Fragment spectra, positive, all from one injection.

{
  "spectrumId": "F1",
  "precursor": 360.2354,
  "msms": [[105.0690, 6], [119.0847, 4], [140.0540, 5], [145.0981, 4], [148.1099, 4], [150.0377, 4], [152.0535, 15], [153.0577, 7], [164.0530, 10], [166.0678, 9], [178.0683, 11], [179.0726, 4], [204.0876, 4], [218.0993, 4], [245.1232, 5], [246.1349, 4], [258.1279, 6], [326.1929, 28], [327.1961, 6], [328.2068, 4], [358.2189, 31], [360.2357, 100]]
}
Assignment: Ion C22H34NOS+, likely [M+H]+ of C22H33NOS; structure open. Eluted at 537 s.
Chance of each structure for C22H33NOS [M+H]+: Curacin D, C=CCC(CCC=CC=CCCC=CC1CSC(C2CC2C)=N1)OC (0.23); C=CCC(CCC(C)=CC=CCCC=CC1CSC(C2CC2)=N1)OC (0.05); not listed (0.72)
Fragment ions: 105.0690 = C8H9+; 119.0847 = C9H11+; 150.0377 = C8H8NS+; 164.0530 = C9H10NS+ (loss of C13H24O); 178.0683 = C10H12NS+ (loss of C12H22O); 218.0993 = C13H16NS+ (loss of C9H18O); 245.1232 = C15H19NS+•; 326.1929 = C21H28NS+ (loss of CH6O); 360.2357 = C22H34NOS+ (precursor)

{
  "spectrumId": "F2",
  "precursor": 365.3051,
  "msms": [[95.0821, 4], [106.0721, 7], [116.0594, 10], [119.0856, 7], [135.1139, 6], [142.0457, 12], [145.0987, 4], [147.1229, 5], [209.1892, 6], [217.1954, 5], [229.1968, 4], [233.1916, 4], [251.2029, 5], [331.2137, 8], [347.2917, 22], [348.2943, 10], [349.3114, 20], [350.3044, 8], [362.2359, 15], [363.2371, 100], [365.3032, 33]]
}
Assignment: Tentative composition C23H41O3+. Some main peaks are unassigned, so the spectrum may be mixed. Eluted at 295 s.

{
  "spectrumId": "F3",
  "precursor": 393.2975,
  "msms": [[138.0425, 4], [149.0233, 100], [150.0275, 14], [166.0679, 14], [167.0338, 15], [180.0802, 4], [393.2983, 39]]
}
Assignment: The ion is C22H42NaO4+. Another ion of the same compound would help confirm this. Eluted at 599 s.

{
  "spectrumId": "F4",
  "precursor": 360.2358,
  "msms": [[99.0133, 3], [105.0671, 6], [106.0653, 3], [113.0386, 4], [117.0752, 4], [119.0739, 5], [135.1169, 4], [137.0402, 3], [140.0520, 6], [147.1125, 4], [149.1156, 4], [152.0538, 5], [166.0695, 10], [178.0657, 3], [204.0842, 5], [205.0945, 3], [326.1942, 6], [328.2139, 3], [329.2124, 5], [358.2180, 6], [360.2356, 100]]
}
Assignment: Ion C22H34NOS+, likely [M+H]+ of C22H33NOS; structure open. Eluted at 475 s.
Chance of each structure for C22H33NOS [M+H]+: Curacin D, C=CCC(CCC=CC=CCCC=CC1CSC(C2CC2C)=N1)OC (0.46); C=CCC(CCC(C)=CC=CCCC=CC1CSC(C2CC2)=N1)OC (0.17); C=CCC(O)CCC(C)=CC=CCCC=CC1CSC(C2CC2C)=N1 (0.09); not listed (0.28)
Fragment ions: 106.0653 = C7H8N+; 113.0386 = C9H5+; 119.0739 = C8H9N+•; 135.1169 = C10H15+; 140.0520 = C7H10NS+; 204.0842 = C12H14NS+ (loss of C10H20O); 326.1942 = C21H28NS+ (loss of CH6O); 360.2356 = C22H34NOS+ (precursor)

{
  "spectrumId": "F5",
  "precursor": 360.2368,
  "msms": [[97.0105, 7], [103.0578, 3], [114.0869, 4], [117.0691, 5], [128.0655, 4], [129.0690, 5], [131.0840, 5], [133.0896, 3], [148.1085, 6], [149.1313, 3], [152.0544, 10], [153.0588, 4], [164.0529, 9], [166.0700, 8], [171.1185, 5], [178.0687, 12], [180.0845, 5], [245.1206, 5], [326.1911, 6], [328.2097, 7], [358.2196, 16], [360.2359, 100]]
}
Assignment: Tentative composition C22H34NOS+. Eluted at 508 s.

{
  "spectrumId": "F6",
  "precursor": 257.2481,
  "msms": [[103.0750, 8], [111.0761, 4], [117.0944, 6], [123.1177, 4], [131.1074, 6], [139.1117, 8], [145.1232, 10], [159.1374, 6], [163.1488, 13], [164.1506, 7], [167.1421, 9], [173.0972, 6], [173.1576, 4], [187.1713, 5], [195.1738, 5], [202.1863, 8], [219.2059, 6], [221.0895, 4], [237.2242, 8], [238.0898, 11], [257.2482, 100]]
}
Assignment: Ion C16H33O2+, likely [M+H]+ of C16H32O2; structure open. Eluted at 519 s.

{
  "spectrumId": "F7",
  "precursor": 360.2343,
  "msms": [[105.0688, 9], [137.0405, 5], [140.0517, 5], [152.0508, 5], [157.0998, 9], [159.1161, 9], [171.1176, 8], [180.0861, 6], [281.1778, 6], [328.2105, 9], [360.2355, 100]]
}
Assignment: Tentative composition C22H34NOS+. Eluted at 251 s.
Fragment ions: 105.0688 = C8H9+; 140.0517 = C7H10NS+; 159.1161 = C12H15+; 171.1176 = C13H15+ (loss of C9H19NOS); 328.2105 = C21H30NS+ (loss of CH4O); 360.2355 = C22H34NOS+ (precursor)

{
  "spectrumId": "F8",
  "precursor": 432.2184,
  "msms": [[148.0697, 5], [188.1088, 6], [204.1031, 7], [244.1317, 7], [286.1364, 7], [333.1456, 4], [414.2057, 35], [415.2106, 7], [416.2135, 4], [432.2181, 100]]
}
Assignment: Tentative composition C27H30NO4+. Eluted at 304 s.
Fragment ions: 204.1031 = C12H14NO2+; 244.1317 = C15H18NO2+ (loss of C12H12O2); 286.1364 = C21H18O+•; 414.2057 = C27H28NO3+ (loss of H2O); 432.2181 = C27H30NO4+ (precursor)

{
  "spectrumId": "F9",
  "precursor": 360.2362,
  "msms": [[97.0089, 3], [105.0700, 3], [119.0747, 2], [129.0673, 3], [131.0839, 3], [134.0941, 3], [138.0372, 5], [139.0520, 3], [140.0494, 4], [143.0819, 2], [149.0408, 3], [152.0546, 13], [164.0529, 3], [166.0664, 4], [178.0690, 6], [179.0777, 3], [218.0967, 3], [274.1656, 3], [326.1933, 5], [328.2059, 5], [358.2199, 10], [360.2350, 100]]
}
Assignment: Tentative composition C22H34NOS+. Eluted at 595 s.

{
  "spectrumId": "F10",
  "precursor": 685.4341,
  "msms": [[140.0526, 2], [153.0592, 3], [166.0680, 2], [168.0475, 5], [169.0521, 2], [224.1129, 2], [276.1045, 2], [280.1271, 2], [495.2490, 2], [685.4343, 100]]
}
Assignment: Tentative composition C42H63NaO4P+. Another ion of the same compound would help confirm this. Eluted at 676 s.

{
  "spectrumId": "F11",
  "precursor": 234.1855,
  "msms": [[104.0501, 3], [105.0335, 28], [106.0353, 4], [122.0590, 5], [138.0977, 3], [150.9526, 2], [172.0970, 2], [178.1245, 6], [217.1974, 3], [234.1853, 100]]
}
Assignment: Ion C15H24NO+, likely [M+H]+ of C15H23NO; structure open. A better scan would help confirm this. Eluted at 270 s.
Chance of each structure for C15H23NO [M+H]+: N,N-dibutylbenzamide, CCCCN(CCCC)C(=O)c1ccccc1 (0.20); not listed (0.80)
Fragment ions: 104.0501 = C7H6N+ (loss of C8H18O); 105.0335 = C7H5O+ (loss of C8H19N); 122.0590 = C7H8NO+ (loss of C8H16); 234.1853 = C15H24NO+ (precursor)

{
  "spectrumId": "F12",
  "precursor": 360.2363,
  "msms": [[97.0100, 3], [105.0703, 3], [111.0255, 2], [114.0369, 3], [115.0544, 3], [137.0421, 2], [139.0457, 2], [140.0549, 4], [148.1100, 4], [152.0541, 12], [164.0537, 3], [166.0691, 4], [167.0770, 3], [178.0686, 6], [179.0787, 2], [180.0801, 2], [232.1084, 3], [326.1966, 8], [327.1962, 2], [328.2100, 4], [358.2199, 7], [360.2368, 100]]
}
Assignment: Ion C22H34NOS+, likely [M+H]+ of C22H33NOS; structure open. Eluted at 624 s.

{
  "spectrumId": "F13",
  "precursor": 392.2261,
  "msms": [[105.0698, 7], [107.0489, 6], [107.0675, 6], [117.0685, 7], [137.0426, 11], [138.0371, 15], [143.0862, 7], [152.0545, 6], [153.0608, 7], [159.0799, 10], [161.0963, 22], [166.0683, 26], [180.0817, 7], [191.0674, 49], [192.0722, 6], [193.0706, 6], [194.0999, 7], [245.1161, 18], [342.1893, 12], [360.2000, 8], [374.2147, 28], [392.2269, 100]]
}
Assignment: Tentative composition C22H34NO3S+. Eluted at 234 s.
Fragment ions: 105.0698 = C8H9+; 107.0489 = C7H7O+; 137.0426 = C8H9S+; 138.0371 = C7H8NS+; 143.0862 = C11H11+; 153.0608 = C8H11NS+•; 159.0799 = C11H11O+; 161.0963 = C11H13O+; 194.0999 = C11H16NS+ (loss of C11H18O3); 245.1161 = C15H17O3+ (loss of C7H17NS); 342.1893 = C21H28NOS+ (loss of CH6O2); 360.2000 = C21H30NO2S+ (loss of CH4O); 374.2147 = C22H32NO2S+ (loss of H2O); 392.2269 = C22H34NO3S+ (precursor)

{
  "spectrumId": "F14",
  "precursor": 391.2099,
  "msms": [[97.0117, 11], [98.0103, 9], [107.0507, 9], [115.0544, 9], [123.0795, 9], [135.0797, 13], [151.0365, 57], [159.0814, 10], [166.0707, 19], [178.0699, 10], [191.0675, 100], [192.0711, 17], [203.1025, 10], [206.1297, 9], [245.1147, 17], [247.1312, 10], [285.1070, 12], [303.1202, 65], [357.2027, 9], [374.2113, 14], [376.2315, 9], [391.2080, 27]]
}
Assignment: By mass alone: 115.0544 C9H7+. Formula: undetermined. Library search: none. Eluted at 238 s.

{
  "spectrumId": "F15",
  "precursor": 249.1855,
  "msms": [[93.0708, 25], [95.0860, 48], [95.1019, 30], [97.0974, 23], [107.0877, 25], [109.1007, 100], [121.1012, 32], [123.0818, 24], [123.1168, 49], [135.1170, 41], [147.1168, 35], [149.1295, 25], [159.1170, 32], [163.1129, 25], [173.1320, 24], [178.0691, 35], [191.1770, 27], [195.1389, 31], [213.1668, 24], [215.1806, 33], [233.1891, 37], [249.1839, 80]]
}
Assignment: Ion C16H25O2+, likely [M+H]+ of C16H24O2; structure open. Eluted at 256 s.

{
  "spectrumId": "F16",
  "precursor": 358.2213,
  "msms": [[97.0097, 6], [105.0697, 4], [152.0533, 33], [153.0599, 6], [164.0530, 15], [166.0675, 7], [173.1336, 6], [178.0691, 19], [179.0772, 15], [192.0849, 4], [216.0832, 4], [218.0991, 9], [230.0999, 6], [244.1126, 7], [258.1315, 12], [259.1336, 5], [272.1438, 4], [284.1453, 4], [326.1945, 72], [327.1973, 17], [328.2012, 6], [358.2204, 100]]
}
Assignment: Ion C22H32NOS+, likely [M+H]+ of C22H31NOS; structure open. Eluted at 521 s.
Chance of each structure for C22H31NOS [M+H]+: C=CCC(CCC=CC=CCCC=Cc1csc(C2CC2C)n1)OC (in silico) (0.11); C=CCC(O)CCC(C)=CC=CCCC=Cc1csc(C2CC2C)n1 (0.10); not listed (0.79)
Fragment ions: 97.0097 = C5H5S+; 105.0697 = C8H9+; 164.0530 = C9H10NS+ (loss of C13H22O); 173.1336 = C13H17+ (loss of C9H15NOS); 178.0691 = C10H12NS+ (loss of C12H20O); 179.0772 = C10H13NS+•; 192.0849 = C11H14NS+ (loss of C11H18O); 216.0832 = C13H14NS+ (loss of C9H18O); 218.0991 = C13H16NS+ (loss of C9H16O); 230.0999 = C14H16NS+ (loss of C8H16O); 258.1315 = C16H20NS+ (loss of C6H12O); 284.1453 = C18H22NS+ (loss of C4H10O); 326.1945 = C21H28NS+ (loss of CH4O); 358.2204 = C22H32NOS+ (precursor)

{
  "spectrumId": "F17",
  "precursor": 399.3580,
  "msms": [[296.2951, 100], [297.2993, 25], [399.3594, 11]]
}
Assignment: [M+H]+ of C23H46N2O3; probably pendecamaine, CCCCCCCCCCCCCCCC(=O)NCCC[N+](C)(C)CC(=O)[O-] or a near isomer. Eluted at 299 s.
Chance of each structure for C23H46N2O3 [M+H]+: pendecamaine, CCCCCCCCCCCCCCCC(=O)NCCC[N+](C)(C)CC(=O)[O-] (0.80); not listed (0.20)
Fragment ions: 296.2951 = C19H38NO+ (loss of C4H9NO2); 399.3594 = C23H47N2O3+ (precursor)

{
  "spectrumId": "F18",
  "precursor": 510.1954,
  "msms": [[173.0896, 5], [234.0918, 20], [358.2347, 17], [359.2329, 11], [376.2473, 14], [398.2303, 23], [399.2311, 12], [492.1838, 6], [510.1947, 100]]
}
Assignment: Precursor loses H2O to 492.1838. Formula: undetermined. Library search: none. Eluted at 280 s.

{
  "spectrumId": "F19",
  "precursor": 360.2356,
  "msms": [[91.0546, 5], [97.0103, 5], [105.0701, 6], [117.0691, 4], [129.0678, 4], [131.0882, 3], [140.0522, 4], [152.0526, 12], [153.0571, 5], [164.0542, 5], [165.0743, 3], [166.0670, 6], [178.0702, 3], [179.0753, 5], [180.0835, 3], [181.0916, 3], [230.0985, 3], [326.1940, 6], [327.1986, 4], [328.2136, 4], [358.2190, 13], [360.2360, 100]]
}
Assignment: Tentative composition C22H34NOS+. Eluted at 564 s.
Chance of each structure for C22H33NOS [M+H]+: Curacin D, C=CCC(CCC=CC=CCCC=CC1CSC(C2CC2C)=N1)OC (0.38); C=CCC(CCC(C)=CC=CCCC=CC1CSC(C2CC2)=N1)OC (0.06); C=CCC(O)CCC(C)=CC=CCCC=CC1CSC(C2CC2C)=N1 (0.04); not listed (0.52)
Fragment ions: 91.0546 = C7H7+; 97.0103 = C5H5S+; 105.0701 = C8H9+; 117.0691 = C9H9+; 131.0882 = C7H15S+; 140.0522 = C7H10NS+; 179.0753 = C10H13NS+•; 180.0835 = C10H14NS+ (loss of C12H20O); 181.0916 = C10H15NS+•; 230.0985 = C14H16NS+ (loss of C8H18O); 326.1940 = C21H28NS+ (loss of CH6O); 360.2360 = C22H34NOS+ (precursor)

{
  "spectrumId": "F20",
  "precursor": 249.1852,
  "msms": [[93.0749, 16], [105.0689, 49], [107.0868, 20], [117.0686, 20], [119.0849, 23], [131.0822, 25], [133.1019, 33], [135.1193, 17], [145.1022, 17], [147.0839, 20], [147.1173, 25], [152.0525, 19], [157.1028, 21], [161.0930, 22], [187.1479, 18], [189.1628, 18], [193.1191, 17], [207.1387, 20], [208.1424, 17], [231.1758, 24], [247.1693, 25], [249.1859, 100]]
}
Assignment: Precursor loses C3H6 to 207.1387, C2H4O2 to 189.1628. Tentative formulas, best first: C16H25O2+ 0.88. Assuming C16H25O2+: main product ions: 207.1387 C13H19O2+, 189.1628 C14H21+, 187.1479 C14H19+, 147.1173 C11H15+, 133.1019 C10H13+, 119.0849 C9H11+, 105.0689 C8H9+. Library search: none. Eluted at 244 s.

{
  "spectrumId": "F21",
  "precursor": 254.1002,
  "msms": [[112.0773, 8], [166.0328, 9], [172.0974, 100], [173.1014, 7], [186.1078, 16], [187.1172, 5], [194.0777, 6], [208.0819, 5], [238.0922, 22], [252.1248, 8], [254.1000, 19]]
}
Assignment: Ion C10H17NNaO5+, likely [M+Na]+ of C10H17NO5; structure open. Likely class: Carboxylic acids and derivatives. A better scan would help confirm this. Eluted at 591 s.
Chance of each structure for C10H17NO5 [M+Na]+: 2-[acetyl(2-acetyloxyethyl)amino]ethyl acetate, CC(=O)OCCN(CCOC(C)=O)C(C)=O (0.43); not listed (0.57)
Fragment ions: 172.0974 = C8H14NO3+ (loss of C2H3NaO2); 194.0777 = C8H13NNaO3+ (loss of C2H4O2); 254.1000 = C10H17NNaO5+ (precursor)

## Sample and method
Organism: Cyanobacteria
Acquired on: maXis
Study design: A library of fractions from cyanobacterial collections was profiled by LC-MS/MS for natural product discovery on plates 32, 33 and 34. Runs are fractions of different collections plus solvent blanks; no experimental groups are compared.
Project: Cyanobacteria Plate 32 33 34
Tags: cyanobacterial extracts
